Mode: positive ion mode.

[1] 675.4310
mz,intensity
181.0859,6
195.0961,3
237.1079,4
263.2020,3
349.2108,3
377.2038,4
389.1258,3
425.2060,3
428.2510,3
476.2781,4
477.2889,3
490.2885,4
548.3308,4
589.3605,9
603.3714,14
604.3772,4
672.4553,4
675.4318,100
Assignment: Ion C34H60N4NaO8+, likely [M+Na]+ of C34H60N4O8; structure open. Class: Peptidomimetics. This scan alone may not settle the call. RT = 7.8 min.
Ranked candidates for C34H60N4O8 [M+Na]+: CC(C)CC1NC(=O)C(C(C)C)NC(=O)C(C(C)C)OC(=O)C(CC(C)C)N(C)C(=O)C(C(C)C)NC(=O)C(CC(C)C)OC1=O, p=0.05 | Sporidesmolide II, CCC(C)C1N=C(O)C(C(C)C)OC(=O)C(CC(C)C)N(C)C(=O)C(C(C)C)N=C(O)C(C(C)C)OC(=O)C(CC(C)C)N=C1O, p=0.04 | CC(C)CC1C(=O)OC(C(C)C)C(=O)NC(C(C)C)C(=O)N(C)C(CC(C)C)C(=O)OC(C(C)C)C(=O)NC(C(C)C)C(=O)N1C (in silico), p=0.03 | something else, p=0.88
Peak formulas, by exact mass: m/z 675.4318 precursor | m/z 476.2781 C27H40O7+• | m/z 428.2510 C22H35N3NaO4+ | m/z 425.2060 C21H31NO8+• | m/z 237.1079 C8H17N2O6+ | m/z 181.0859 C10H13O3+

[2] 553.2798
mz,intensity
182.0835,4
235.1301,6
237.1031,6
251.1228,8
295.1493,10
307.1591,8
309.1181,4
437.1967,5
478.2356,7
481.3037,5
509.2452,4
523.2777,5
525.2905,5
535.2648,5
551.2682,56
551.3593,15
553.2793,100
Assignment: Ion formula probably C30H42NaO8+. This scan alone may not settle the call. RT = 7.4 min

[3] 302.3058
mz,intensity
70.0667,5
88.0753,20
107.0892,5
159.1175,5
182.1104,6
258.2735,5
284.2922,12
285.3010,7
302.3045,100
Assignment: Ion C18H40NO2+, likely [M+H]+ of C18H39NO2; structure open. RT = 6.0 min

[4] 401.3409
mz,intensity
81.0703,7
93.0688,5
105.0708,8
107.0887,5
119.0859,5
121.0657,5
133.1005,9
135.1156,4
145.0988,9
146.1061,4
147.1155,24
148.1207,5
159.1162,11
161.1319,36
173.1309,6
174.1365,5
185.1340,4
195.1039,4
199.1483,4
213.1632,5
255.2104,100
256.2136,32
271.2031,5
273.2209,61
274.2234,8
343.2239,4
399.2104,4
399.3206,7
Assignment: Candidate ion formulas, none certain: C27H45O2+ (48% of fragment height). Under C27H45O2+: assigned ions: 273.2209 C19H29O+, 255.2104 C19H27+, 213.1632 C16H21+, 199.1483 C15H19+, 161.1319 C12H17+, 159.1162 C12H15+, 135.1156 C10H15+, 133.1005 C10H13+, 119.0859 C9H11+, 93.0688 C7H9+, 81.0703 C6H9+. RT = 7.7 min

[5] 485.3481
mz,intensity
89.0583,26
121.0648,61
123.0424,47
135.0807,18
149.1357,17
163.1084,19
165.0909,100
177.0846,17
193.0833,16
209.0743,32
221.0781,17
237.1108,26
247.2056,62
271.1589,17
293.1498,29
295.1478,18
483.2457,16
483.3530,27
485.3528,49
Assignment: Ion C27H49O7+, likely [M+H]+ of C27H48O7; structure open. RT = 7.1 min

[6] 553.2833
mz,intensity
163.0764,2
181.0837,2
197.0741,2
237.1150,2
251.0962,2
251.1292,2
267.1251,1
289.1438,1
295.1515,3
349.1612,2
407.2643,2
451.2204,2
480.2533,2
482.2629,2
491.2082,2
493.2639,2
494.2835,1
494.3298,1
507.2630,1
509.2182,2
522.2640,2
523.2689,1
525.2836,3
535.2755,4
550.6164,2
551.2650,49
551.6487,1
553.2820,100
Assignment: Candidate ion formulas, none certain: C30H41N4O4S+ (83% of fragment height). RT = 6.8 min

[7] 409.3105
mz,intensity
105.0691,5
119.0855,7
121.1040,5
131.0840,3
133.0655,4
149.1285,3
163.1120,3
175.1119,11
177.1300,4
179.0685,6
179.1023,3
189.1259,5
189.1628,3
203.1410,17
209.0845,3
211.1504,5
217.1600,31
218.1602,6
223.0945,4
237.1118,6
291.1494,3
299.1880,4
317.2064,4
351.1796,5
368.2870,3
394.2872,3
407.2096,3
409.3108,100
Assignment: Ion formula C28H41O2+; adduct and structure open. This scan alone may not settle the call. RT = 7.9 min

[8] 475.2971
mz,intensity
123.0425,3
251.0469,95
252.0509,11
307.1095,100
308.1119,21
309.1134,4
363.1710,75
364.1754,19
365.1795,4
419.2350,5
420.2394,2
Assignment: Ion C28H44O4P+, likely [M+H]+ of C28H43O4P; structure open. Class: Organic phosphoric acids and derivatives. RT = 8.0 min.
Ranked candidates for C28H43O4P [M+H]+: bis(2,4-ditert-butylphenyl) hydrogen phosphate, CC(C)(C)c1ccc(OP(=O)(O)Oc2ccc(C(C)(C)C)cc2C(C)(C)C)c(C(C)(C)C)c1, p=0.30 | bis(2,6-ditert-butylphenyl) hydrogen phosphate, CC(C)(C)c1cccc(C(C)(C)C)c1OP(=O)(O)Oc1c(C(C)(C)C)cccc1C(C)(C)C, p=0.07 | CC(C)(C)CC(C)(C)c1ccc(OP(=O)(O)Oc2ccc(C(C)(C)CC(C)(C)C)cc2)cc1, p=0.04 | bis(3,5-ditert-butylphenyl) hydrogen phosphate, CC(C)(C)c1cc(OP(=O)(O)Oc2cc(C(C)(C)C)cc(C(C)(C)C)c2)cc(C(C)(C)C)c1, p=0.03 | something else, p=0.56
Peak formulas, by exact mass: m/z 419.2350 C24H36O4P+ loss of C4H8 | m/z 363.1710 C20H28O4P+ | m/z 307.1095 C16H20O4P+ | m/z 251.0469 C12H12O4P+

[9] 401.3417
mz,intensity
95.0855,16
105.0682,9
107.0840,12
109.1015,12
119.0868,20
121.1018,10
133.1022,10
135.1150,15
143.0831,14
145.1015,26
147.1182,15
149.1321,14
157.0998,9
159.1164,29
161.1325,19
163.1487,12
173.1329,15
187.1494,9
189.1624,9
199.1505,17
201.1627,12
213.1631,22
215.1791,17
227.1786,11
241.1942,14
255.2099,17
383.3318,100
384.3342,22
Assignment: [M+H-2H2O]+ of C27H48O4; probably 5beta-cholestane-3alpha,7alpha,12alpha,26-tetrol, CC(CO)CCCC(C)C1CCC2C3C(O)CC4CC(O)CCC4(C)C3CC(O)C12C or a near isomer. Class: Steroids and steroid derivatives. RT = 6.6 min.
Ranked candidates for C27H48O4 [M+H-2H2O]+: 5beta-cholestane-3alpha,7alpha,12alpha,26-tetrol, CC(CO)CCCC(C)C1CCC2C3C(O)CC4CC(O)CCC4(C)C3CC(O)C12C, p=0.12 | something else, p=0.88
Peak formulas, by exact mass: m/z 383.3318 C27H43O+ loss of H2O | m/z 255.2099 C19H27+ | m/z 241.1942 C18H25+ | m/z 227.1786 C17H23+ | m/z 215.1791 C16H23+ | m/z 213.1631 C16H21+ | m/z 201.1627 C15H21+ | m/z 173.1329 C13H17+ | m/z 163.1487 C12H19+ | m/z 161.1325 C12H17+ | m/z 159.1164 C12H15+ | m/z 149.1321 C11H17+ | m/z 145.1015 C11H13+ | m/z 121.1018 C9H13+ | m/z 109.1015 C8H13+ | m/z 95.0855 C7H11+

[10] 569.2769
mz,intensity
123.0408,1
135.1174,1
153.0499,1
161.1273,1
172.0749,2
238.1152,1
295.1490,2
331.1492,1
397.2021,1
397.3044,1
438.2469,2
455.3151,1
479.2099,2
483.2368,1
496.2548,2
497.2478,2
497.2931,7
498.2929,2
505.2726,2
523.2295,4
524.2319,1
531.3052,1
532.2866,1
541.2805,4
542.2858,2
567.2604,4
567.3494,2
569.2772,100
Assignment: Ion formula probably C33H37N4O5+. This scan alone may not settle the call. RT = 6.4 min

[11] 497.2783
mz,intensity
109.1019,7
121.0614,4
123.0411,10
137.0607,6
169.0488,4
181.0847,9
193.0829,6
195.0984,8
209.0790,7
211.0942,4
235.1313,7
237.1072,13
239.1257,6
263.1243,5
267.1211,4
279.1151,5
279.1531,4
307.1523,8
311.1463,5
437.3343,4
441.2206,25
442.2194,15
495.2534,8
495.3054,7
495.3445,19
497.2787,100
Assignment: Ion formula probably C24H41N4O5S+. This scan alone may not settle the call. RT = 8.0 min

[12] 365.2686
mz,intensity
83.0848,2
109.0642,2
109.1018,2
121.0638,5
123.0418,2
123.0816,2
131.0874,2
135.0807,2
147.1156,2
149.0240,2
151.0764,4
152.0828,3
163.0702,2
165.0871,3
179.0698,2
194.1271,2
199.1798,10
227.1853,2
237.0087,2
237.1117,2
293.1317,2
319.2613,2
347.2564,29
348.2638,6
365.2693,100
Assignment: Ion formula probably C22H37O4+. RT = 6.7 min.
Ranked candidates for C22H36O4 [M+H]+: 2,4-dihydroxy-6-pentadecylbenzoic acid, CCCCCCCCCCCCCCCc1cc(O)cc(O)c1C(=O)O, p=0.13 | something else, p=0.87
Peak formulas, by exact mass: m/z 365.2693 precursor | m/z 348.2638 C22H36O3+• | m/z 347.2564 C22H35O3+ loss of H2O | m/z 319.2613 C21H35O2+ loss of CH2O2 | m/z 237.1117 C13H17O4+ | m/z 179.0698 C10H11O3+ | m/z 149.0240 C8H5O3+ | m/z 135.0807 C9H11O+ | m/z 121.0638 C8H9O+ | m/z 109.1018 C8H13+ | m/z 109.0642 C7H9O+ | m/z 83.0848 C6H11+

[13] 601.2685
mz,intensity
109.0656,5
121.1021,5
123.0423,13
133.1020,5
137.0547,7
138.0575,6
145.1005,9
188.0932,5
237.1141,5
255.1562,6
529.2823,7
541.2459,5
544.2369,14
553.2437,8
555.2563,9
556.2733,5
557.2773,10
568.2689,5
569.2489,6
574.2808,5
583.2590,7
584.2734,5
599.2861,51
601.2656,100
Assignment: Mass differences fit H2O to 583.2590, CO2 to 557.2773, C2H4O2 to 541.2459. Fragments with one fitting formula: 145.1005 C11H13+. RT = 6.0 min

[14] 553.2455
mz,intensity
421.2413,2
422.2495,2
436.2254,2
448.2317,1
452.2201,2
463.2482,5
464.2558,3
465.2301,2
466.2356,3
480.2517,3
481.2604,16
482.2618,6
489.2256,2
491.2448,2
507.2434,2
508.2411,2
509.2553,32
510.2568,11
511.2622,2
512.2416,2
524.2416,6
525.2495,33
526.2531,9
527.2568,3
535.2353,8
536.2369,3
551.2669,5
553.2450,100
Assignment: Ion C32H33N4O5+, likely [M+H]+ of C32H32N4O5; structure open. RT = 7.6 min.
Peak formulas, by exact mass: m/z 553.2450 precursor | m/z 535.2353 C32H31N4O4+ loss of H2O | m/z 525.2495 C31H33N4O4+ loss of CO | m/z 524.2416 C31H32N4O4+• | m/z 509.2553 C31H33N4O3+ loss of CO2 | m/z 491.2448 C31H31N4O2+ loss of CH2O3 | m/z 481.2604 C30H33N4O2+ loss of C2O3 | m/z 463.2482 C30H31N4O+ loss of C2H2O4 | m/z 452.2201 C30H30NO3+ | m/z 436.2254 C30H30NO2+ | m/z 422.2495 C30H32NO+

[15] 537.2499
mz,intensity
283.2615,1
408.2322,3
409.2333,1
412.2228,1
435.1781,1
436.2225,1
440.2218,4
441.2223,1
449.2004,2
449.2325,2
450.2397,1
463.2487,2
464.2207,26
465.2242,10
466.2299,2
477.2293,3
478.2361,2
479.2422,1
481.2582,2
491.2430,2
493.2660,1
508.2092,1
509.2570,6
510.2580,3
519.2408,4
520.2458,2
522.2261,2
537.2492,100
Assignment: Ion C32H33N4O4+, likely [M+H]+ of C32H32N4O4; structure open. Class: Tetrapyrroles and derivatives. RT = 7.5 min.
Ranked candidates for C32H32N4O4 [M+H]+: C=Cc1c(C)c2cc3nc(cc4[nH]c(cc5nc(cc1[nH]2)C(C)=C5CC)c(C)c4C(=O)O)C(CCC(=O)O)=C3C, p=0.10 | CCC1=C(C)C2=CC3=NC(=CC4=NC(=CC5=NC(=CC1=N2)C(C)=C5)C(C)=C4CCC(=O)O)C(CCC(=O)O)=C3C, p=0.06 | something else, p=0.84
Peak formulas, by exact mass: m/z 537.2492 precursor | m/z 519.2408 C32H31N4O3+ loss of H2O | m/z 491.2430 C31H31N4O2+ loss of CH2O2 | m/z 481.2582 C30H33N4O2+ loss of C2O2 | m/z 464.2207 C31H30NO3+ loss of CH3N3O | m/z 463.2487 C30H31N4O+ loss of C2H2O3 | m/z 449.2325 C29H29N4O+ loss of C3H4O3 | m/z 440.2218 C29H30NO3+ loss of C3H3N3O | m/z 408.2322 C29H30NO+

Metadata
Organism: Ceratotherium simum simum
MS platform: maXis
Preparation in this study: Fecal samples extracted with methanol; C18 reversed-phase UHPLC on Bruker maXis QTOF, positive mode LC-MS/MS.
Material: feces
Extract: methanol
Method: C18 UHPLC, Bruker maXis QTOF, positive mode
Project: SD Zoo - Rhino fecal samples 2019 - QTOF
